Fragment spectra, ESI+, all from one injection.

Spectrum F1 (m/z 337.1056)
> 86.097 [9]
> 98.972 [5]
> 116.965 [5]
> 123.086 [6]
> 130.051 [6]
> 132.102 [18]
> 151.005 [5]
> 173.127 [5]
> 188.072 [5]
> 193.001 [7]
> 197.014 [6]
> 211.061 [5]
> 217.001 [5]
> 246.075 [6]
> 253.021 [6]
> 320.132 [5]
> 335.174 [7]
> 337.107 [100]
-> Fragments with one fitting formula: 86.097 C5H12N+. Possible markers: 86.097 (leucine or isoleucine immonium). Eluted at 0.6 min.

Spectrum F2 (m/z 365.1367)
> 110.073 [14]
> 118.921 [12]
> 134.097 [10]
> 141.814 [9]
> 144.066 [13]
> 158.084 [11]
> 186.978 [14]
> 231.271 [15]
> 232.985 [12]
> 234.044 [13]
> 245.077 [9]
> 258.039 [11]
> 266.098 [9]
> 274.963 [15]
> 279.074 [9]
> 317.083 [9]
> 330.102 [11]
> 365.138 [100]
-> Ion formula C20H22NaO5+; adduct and structure open. This ion alone may not settle the call. Eluted at 0.7 min.

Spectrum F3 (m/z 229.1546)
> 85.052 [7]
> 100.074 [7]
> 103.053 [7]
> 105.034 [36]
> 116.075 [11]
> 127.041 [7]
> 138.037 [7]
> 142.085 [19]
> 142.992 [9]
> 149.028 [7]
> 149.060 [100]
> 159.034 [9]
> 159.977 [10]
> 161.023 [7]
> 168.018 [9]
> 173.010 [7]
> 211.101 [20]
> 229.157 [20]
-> Ion formula probably C11H21N2O3+. This spectrum alone may not be enough to confirm it. Some main peaks are unassigned, so the spectrum may be mixed. Eluted at 0.8 min.

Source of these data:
Sample origin: Homo sapiens
Instrument: maXis
Study design: Longitudinal fecal metabolomics of human infant stool samples collected at about months of age. The design is observational, with sample groups such as delivery mode (C-section or vaginal) and recent antibiotic use.
This injection: material: stool; clinical group: born by C-section; extract: 90% EtOH; treatment: antibiotic use within <6 months
Dataset: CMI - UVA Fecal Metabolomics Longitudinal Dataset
